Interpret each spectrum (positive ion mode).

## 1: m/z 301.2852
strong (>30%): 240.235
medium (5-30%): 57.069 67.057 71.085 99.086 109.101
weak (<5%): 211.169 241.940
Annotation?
Small ions: 109.101 C8H13+, 71.085 C5H11+, 57.069 C4H9+. Retention 24.7 min.

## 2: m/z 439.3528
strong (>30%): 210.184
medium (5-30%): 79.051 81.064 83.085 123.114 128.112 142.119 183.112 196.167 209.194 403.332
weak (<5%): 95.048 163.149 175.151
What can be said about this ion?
Ion formula probably C25H47N2O4+. A better scan would help confirm this. Retention 24.7 min.
Peak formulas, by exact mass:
- 403.332 C25H43N2O2+ (2 H2O lost)
- 210.184 C13H24NO+
- 183.112 C9H15N2O2+
- 83.085 C6H11+

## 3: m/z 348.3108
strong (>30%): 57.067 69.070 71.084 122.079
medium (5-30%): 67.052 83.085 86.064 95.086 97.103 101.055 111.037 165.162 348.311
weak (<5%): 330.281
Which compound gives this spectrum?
Ion formula probably C19H42NO4+. A better scan would help confirm this. Much of the strong signal is not assigned to this ion. Retention 24.8 min.

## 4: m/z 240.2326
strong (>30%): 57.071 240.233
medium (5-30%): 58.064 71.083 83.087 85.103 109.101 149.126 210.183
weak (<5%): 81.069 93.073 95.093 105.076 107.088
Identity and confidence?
Ion formula C15H30NO+; adduct and structure open. A better scan would help confirm this. Retention 24.8 min.

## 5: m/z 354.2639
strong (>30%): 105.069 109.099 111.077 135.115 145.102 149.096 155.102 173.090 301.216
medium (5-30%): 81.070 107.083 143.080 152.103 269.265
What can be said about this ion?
Ion formula C20H36NO4+; adduct and structure open. Much of the strong signal is not assigned to this ion. Retention 24.9 min.

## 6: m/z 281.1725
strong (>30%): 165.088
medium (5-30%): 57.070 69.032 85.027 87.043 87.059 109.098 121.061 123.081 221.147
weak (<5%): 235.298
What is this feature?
Ion formula probably C14H26NaO4+. Retention 25.1 min.
Peak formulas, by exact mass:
- 165.088 C8H14NaO2+
- 123.081 C8H11O+
- 121.061 C6H10NaO+
- 87.043 C4H7O2+
- 85.027 C4H5O2+
- 69.032 C2H6NaO+
- 57.070 C4H9+

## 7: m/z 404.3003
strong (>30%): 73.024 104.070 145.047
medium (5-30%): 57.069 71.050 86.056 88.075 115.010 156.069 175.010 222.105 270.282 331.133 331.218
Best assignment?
Small ions: 104.070 C4H10NO2+, 88.075 C4H10NO+, 71.050 C4H7O+, 57.069 C4H9+. Retention 25.4 min.

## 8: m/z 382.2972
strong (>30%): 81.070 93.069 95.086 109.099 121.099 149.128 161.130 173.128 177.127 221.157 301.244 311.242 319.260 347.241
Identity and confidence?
Ion formula probably C22H40NO4+. Much of the strong signal is not assigned to this ion. Retention 25.9 min.

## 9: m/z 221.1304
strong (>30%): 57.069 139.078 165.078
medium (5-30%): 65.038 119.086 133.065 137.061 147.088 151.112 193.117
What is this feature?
Ion formula probably C12H22KO+. This ion alone may not settle the call. Retention 26.4 min.

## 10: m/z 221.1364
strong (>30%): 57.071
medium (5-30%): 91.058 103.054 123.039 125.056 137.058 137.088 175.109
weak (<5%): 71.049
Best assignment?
Ranked ion formulas (unconfirmed): C14H21S+ (43% of fragment height). Small ions: 103.054 C8H7+, 57.071 C4H9+. Retention 26.5 min.

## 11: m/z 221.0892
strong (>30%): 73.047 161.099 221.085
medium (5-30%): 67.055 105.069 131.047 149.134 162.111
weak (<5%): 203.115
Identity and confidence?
Likely siloxane background ion. Retention 27.0 min.

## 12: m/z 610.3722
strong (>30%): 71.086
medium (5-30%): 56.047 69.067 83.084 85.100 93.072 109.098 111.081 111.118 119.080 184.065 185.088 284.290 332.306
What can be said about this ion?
Small ions: 119.080 C4H11N2O2+, 111.081 C7H11O+, 85.100 C6H13+, 83.084 C6H11+, 71.086 C5H11+. Retention 27.0 min.

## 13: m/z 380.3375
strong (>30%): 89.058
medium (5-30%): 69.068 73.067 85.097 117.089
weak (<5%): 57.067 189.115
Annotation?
Tentatively 3,6,9,12-Tetraoxatetracosan-1-ol, CCCCCCCCCCCCOCCOCCOCCOCCO or a related isomer (C20H42O5, [M+NH4]+). Retention 27.9 min.
Candidates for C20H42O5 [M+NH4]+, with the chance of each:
- 3,6,9,12-Tetraoxatetracosan-1-ol, CCCCCCCCCCCCOCCOCCOCCOCCO: 69%
- other: 31%

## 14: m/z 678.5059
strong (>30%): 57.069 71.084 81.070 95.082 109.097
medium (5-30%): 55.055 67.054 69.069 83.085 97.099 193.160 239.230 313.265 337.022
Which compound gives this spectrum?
Ion C36H73NO8P+, likely [M+NH4]+ of C36H69O8P; structure open. Class: Glycerophospholipids. Retention 28.4 min.
Peak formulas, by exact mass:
- 83.085 C6H11+
- 81.070 C6H9+
- 71.084 C5H11+
- 69.069 C5H9+
- 67.054 C5H7+
- 57.069 C4H9+
- 55.055 C4H7+

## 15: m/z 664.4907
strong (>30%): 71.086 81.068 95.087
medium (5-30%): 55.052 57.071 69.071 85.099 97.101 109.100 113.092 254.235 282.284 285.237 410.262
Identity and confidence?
Ion formula probably C35H71NO8P+. Class: Glycerophospholipids. A better scan would help confirm this. Retention 28.4 min.
Peak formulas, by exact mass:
- 109.100 C8H13+
- 97.101 C7H13+
- 71.086 C5H11+
- 57.071 C4H9+

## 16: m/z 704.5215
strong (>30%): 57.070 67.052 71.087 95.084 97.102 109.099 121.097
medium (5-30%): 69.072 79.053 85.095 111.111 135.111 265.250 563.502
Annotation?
Ion C38H75NO8P+, likely [M+NH4]+ of C38H71O8P; structure open. Retention 28.5 min.

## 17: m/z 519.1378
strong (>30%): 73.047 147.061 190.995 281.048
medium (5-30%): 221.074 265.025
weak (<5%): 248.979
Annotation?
Likely siloxane background ion. Retention 28.8 min.

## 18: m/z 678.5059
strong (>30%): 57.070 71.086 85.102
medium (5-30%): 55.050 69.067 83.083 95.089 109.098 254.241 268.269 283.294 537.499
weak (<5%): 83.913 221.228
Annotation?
Small ions: 85.102 C6H13+, 71.086 C5H11+, 57.070 C4H9+. Retention 33.8 min.

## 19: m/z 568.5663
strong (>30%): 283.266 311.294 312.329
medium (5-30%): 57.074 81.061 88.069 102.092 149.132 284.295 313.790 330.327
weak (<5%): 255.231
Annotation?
Ion formula probably C36H74NO3+. A better scan would help confirm this. Retention 33.8 min.

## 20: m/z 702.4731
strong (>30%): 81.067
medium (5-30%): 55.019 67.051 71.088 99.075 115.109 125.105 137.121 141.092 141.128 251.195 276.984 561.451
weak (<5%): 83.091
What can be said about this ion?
Small ions: 141.092 C8H13O2+, 55.019 C3H3O+. Retention 33.9 min.

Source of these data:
Mass spectrometer: 6530A Q-TOF LC/MS
Run type: pooled QC
Dataset: Vibrio cholerae in planktonic and biofilm growth modes exposed to Ag nanoparticles
Accession: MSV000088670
